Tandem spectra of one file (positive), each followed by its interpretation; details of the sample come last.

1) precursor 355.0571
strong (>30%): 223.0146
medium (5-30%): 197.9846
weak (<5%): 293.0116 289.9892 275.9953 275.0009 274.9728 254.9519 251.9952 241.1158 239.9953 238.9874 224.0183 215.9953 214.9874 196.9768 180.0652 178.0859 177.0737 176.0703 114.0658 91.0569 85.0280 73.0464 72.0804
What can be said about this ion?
Likely formula C12H16N2O7S ([M+Na]+, ion C12H16N2NaO7S+). (p = 0.74). CE 30.
Annotated peaks: 176.0703: C10H10NO2+ | 223.0146: C7H8N2NaO3S+
Structure candidates for C12H16N2O7S [M+Na]+, most likely first: COC(=O)Cc1cn(C2OC(CO)C(O)C2O)c(=S)[nH]c1=O, p=0.43 | something else, p=0.57

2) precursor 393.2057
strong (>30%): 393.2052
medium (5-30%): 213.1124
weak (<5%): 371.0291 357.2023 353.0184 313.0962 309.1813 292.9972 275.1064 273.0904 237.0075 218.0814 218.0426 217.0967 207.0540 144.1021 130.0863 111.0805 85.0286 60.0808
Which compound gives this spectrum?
Fragments with one fitting formula: 144.1021 C7H14NO2+, 85.0286 C4H5O2+. Ranked ion formulas (unconfirmed): C17H33N2O6S+ (53% of fragment height). CE 20.

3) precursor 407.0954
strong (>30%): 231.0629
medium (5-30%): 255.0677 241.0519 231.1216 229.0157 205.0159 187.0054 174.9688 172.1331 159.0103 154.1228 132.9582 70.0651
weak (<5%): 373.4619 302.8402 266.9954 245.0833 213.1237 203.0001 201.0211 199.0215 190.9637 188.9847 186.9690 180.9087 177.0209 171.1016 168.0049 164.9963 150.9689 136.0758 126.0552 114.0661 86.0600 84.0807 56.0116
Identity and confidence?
Likely formula C17H20O10 ([M+Na]+, ion C17H20NaO10+). A better scan would help confirm this. (p = 0.90). CE 40.
Annotated peaks: 199.0215: C6H8NaO6+ | 231.0629: C11H12NaO4+
Structure candidates for C17H20O10 [M+Na]+, most likely first: O=C1CCC(Cc2ccc(OC3OC(C(=O)O)C(O)C(O)C3O)c(O)c2)O1, p=0.04 | O=C1CCC(Cc2cc(O)cc(OC3OC(C(=O)O)C(O)C(O)C3O)c2)O1, p=0.03 | COc1cc(C=CC(C)=O)c(O)cc1OC1OC(C(=O)O)C(O)C(O)C1O, p=0.03 | something else, p=0.90

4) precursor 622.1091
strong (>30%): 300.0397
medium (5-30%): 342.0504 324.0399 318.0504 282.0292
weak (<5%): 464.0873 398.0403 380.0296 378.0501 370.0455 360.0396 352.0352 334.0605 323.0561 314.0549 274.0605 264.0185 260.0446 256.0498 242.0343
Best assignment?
Ranked ion formulas (unconfirmed): C23H30NO15P2+ (100% of fragment height). CE 30.

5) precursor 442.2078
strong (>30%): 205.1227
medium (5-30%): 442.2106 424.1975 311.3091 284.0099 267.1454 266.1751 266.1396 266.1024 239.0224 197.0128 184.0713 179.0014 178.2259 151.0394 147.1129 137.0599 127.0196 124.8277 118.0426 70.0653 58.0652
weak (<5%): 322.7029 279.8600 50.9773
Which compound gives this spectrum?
Likely formula C21H31NO9 ([M+H]+, ion C21H32NO9+). A better scan would help confirm this. (p = 0.81). CE 30.
Annotated peaks: 58.0652: C3H8N+ | 70.0653: C4H8N+ | 137.0599: C8H9O2+ | 151.0394: C8H7O3+ | 205.1227: C13H17O2+ | 266.1024: C13H16NO5+ | 266.1396: C14H20NO4+ | 266.1751: C15H24NO3+ | 424.1975: C21H30NO8+ loss of H2O | 442.2106: C21H32NO9+ precursor

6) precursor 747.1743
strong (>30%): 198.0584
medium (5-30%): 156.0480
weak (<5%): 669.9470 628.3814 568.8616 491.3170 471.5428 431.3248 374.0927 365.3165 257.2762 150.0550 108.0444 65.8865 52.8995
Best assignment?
[2M+H]+ of C15H19NO8S; a weak lead is CSc1cc(NC(C)=O)ccc1OC1OC(C(=O)O)C(O)C(O)C1O or something close to it. Another ion of the same compound would help confirm this. (p = 0.58). CE 30.
Annotated peaks: 156.0480: C7H10NOS+ | 198.0584: C9H12NO2S+

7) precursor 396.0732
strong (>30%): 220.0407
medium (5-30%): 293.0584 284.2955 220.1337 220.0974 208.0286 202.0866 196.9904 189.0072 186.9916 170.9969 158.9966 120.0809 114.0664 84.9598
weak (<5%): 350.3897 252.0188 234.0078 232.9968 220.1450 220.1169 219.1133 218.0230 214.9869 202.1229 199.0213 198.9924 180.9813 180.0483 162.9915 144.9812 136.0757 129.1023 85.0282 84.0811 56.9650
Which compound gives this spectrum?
[M+Na]+ of C15H19NO8S; a weak lead is CSc1cc(NC(C)=O)ccc1OC1OC(C(=O)O)C(O)C(O)C1O or something close to it. Another ion of the same compound would help confirm this. (p = 0.62). CE 40.
Annotated peaks: 84.0811: C5H10N+ | 120.0809: C8H10N+ | 144.9812: CH5O6S+ | 158.9966: C2H7O6S+ | 170.9969: C3H7O6S+ | 180.9813: C4H5O6S+ | 186.9916: C3H7O7S+ | 189.0072: C3H9O7S+ | 196.9904: C8H5O4S+ | 202.1229: C13H16NO+ | 220.0407: C9H11NNaO2S+ | 220.0974: C12H14NO3+ | 220.1337: C13H18NO2+

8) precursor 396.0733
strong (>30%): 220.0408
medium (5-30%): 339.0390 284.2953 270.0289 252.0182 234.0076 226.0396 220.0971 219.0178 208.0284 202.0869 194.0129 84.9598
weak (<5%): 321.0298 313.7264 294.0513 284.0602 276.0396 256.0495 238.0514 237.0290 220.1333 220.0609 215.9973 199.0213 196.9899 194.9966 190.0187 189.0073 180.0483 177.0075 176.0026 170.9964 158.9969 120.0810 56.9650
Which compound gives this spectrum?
[M+Na]+ of C15H19NO8S; a weak lead is CSc1cc(NC(C)=O)ccc1OC1OC(C(=O)O)C(O)C(O)C1O or something close to it. Likely class: Organooxygen compounds. Another ion of the same compound would help confirm this. (p = 0.62). CE 40.
Annotated peaks: 158.9969: C2H7O6S+ | 208.0284: C6H10NO5S+ | 219.0178: C4H11O8S+ | 220.0408: C9H11NNaO2S+ | 220.0971: C12H14NO3+ | 234.0076: C7H8NO6S+ | 252.0182: C7H10NO7S+ | 270.0289: C7H12NO8S+

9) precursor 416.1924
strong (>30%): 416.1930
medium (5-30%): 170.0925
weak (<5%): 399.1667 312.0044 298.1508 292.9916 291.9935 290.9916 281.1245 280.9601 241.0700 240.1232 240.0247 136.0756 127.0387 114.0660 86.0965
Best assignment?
Neutral losses: NH3 to 399.1667. Fragments with one fitting formula: 170.0925 C7H12N3O2+, 136.0756 C8H10NO+, 127.0387 C6H7O3+, 114.0660 C4H8N3O+, 86.0965 C5H12N+. Ranked ion formulas (unconfirmed): C16H32N3NaO6P+ (65% of fragment height). CE 20.

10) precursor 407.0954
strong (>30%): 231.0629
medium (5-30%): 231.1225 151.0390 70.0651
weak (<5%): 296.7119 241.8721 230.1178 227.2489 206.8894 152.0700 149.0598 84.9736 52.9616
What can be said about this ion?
Likely formula C17H20O10 ([M+Na]+, ion C17H20NaO10+). (p = 0.74). CE 40.
Annotated peaks: 151.0390: C8H7O3+ | 231.0629: C11H12NaO4+

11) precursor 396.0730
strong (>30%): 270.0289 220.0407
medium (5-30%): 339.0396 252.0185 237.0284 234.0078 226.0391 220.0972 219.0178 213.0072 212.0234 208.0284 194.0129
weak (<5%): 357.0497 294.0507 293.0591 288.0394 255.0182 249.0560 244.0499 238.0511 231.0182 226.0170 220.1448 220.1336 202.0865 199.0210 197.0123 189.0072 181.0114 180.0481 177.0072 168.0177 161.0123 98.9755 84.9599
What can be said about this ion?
[M+Na]+ of C15H19NO8S; a weak lead is CSc1cc(NC(C)=O)ccc1OC1OC(C(=O)O)C(O)C(O)C1O or something close to it. Another ion of the same compound would help confirm this. (p = 0.62). CE 40.
Annotated peaks: 208.0284: C6H10NO5S+ | 213.0072: C5H9O7S+ | 219.0178: C4H11O8S+ | 220.0407: C9H11NNaO2S+ | 220.0972: C12H14NO3+ | 226.0391: C6H12NO6S+ | 234.0078: C7H8NO6S+ | 244.0499: C6H14NO7S+ | 252.0185: C7H10NO7S+ | 270.0289: C7H12NO8S+

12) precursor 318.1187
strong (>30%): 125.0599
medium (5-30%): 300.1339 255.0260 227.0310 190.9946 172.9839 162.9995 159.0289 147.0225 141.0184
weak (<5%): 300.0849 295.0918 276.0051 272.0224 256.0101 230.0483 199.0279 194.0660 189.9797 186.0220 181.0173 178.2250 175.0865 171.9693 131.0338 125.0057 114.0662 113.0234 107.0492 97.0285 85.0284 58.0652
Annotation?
[M+NH4]+ of C13H16O8; a weak lead is Cc1ccc(O)c(OC2OC(C(=O)O)C(O)C(O)C2O)c1 or something close to it. (p = 0.51). CE 20.
Annotated peaks: 85.0284: C4H5O2+ | 125.0599: C7H9O2+ | 141.0184: C6H5O4+ | 159.0289: C6H7O5+ | 194.0660: C6H12NO6+
Structure candidates for C13H16O8 [M+NH4]+, most likely first: Cc1ccc(O)c(OC2OC(C(=O)O)C(O)C(O)C2O)c1, p=0.12 | COc1ccc(OC2OC(C(=O)O)C(O)C(O)C2O)cc1, p=0.07 | 4-Methylcatechol 1-glucuronide, Cc1ccc(OC2OC(C(=O)O)C(O)C(O)C2O)c(O)c1, p=0.03 | something else, p=0.78

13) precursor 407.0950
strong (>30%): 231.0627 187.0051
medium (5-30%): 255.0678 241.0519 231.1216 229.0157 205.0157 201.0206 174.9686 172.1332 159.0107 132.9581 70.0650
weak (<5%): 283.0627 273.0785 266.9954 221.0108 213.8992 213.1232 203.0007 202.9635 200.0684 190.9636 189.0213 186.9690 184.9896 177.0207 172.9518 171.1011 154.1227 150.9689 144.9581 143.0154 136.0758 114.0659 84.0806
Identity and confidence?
Likely formula C17H20O10 ([M+Na]+, ion C17H20NaO10+). A better scan would help confirm this. (p = 0.90). CE 40.
Annotated peaks: 231.0627: C11H12NaO4+
Structure candidates for C17H20O10 [M+Na]+, most likely first: O=C1CCC(Cc2ccc(OC3OC(C(=O)O)C(O)C(O)C3O)c(O)c2)O1, p=0.04 | O=C1CCC(Cc2cc(O)cc(OC3OC(C(=O)O)C(O)C(O)C3O)c2)O1, p=0.03 | COc1cc(C=CC(C)=O)c(O)cc1OC1OC(C(=O)O)C(O)C(O)C1O, p=0.03 | something else, p=0.90

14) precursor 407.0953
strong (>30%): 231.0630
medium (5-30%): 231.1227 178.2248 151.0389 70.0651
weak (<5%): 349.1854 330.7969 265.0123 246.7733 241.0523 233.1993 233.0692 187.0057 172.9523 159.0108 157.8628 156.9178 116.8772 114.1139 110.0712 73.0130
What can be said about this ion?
Likely formula C17H20O10 ([M+Na]+, ion C17H20NaO10+). (p = 0.73). CE 40.
Annotated peaks: 151.0389: C8H7O3+ | 231.0630: C11H12NaO4+

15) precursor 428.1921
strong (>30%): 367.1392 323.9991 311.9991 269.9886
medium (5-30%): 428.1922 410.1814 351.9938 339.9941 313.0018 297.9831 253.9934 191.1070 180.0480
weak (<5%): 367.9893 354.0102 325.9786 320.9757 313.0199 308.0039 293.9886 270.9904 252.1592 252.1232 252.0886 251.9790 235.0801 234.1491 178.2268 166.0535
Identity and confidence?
Best ion formula, uncertain: C20H30NO9+. Much of the strong signal is not assigned to this ion. CE 25.

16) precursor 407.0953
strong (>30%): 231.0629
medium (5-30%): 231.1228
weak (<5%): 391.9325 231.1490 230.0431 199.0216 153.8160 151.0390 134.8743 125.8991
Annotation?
Likely formula C17H20O10 ([M+Na]+, ion C17H20NaO10+). (p = 0.74). CE 30.
Annotated peaks: 231.0629: C11H12NaO4+

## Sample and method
Study organism: Homo sapiens
Project: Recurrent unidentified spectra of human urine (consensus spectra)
